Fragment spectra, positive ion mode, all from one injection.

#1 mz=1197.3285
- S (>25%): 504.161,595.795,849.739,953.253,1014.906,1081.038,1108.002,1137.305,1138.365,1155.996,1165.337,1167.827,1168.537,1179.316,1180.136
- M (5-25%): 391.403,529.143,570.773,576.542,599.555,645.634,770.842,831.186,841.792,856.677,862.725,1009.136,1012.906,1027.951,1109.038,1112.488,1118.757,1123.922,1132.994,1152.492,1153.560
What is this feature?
Losses from the precursor: H2O to 1179.316, C2H4O2 to 1137.305. No formula scored well. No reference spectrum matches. Retention time: 80.7 min.

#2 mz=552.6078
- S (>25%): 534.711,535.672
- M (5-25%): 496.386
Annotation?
Tentative composition C37H78NO+. Retention time: 81.6 min.

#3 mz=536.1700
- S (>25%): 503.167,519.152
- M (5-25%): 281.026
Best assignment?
Reads as siloxane background ion. This scan alone may not settle the call. Estimated probability 0.93. Retention time: 83.1 min.

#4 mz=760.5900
- S (>25%): 184.053
- M (5-25%): 281.139 [C15H21O5+],282.092,283.150 [C22H19+],429.131,430.239,431.194,503.184,504.233,505.211,700.395,742.641,743.648
- W (<5%): 355.095
What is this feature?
Tentative composition C42H83NO8P+. This scan alone may not settle the call. Estimated probability 0.65. Retention time: 83.8 min.

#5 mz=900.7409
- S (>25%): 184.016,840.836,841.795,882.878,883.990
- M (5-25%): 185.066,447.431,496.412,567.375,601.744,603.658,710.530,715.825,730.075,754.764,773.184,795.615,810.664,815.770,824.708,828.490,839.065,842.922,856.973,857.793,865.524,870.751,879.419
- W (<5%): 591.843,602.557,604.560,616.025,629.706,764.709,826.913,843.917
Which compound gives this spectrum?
Tentative composition C52H103NO8P+. Retention time: 85.1 min.

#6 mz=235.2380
- S (>25%): 118.123 [C6H16NO+]
- M (5-25%): 179.106
- W (<5%): 165.138
Identity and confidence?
Tentative composition C12H31N2O2+. This spectrum alone may not be enough to confirm it. Estimated probability 0.66. Retention time: 87.6 min.

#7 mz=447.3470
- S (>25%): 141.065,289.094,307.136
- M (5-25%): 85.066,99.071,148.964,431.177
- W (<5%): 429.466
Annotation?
Tentative composition C28H47O4+. Much of the strong signal is not assigned to this ion. Retention time: 88.0 min.

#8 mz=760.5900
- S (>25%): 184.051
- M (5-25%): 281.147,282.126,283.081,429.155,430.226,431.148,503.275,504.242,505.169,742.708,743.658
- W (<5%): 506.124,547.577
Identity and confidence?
Tentative composition C42H83NO8P+. This scan alone may not settle the call. Estimated probability 0.65. Retention time: 89.3 min.

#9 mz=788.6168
- S (>25%): 184.036 [C4H11NO5P+],603.659,770.848
- M (5-25%): 728.868,771.600
- W (<5%): 184.919,504.386,524.481,647.722,700.740,729.678,730.703,745.546,769.955,779.323
Annotation?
Tentative composition C44H87NO8P+. Estimated probability 0.58. Retention time: 90.0 min.

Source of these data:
Organism: Homo sapiens
Instrument: LTQ Orbitrap Velos
Study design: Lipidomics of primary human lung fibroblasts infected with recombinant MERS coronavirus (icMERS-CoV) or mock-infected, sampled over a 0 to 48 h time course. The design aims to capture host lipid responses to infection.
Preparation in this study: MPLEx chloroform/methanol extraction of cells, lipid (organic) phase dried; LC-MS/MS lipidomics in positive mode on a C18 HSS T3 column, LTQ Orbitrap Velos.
Time: 48 h
Method: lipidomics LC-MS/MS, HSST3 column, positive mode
Treatment: mock infection (control)
Material: primary lung fibroblasts
Study: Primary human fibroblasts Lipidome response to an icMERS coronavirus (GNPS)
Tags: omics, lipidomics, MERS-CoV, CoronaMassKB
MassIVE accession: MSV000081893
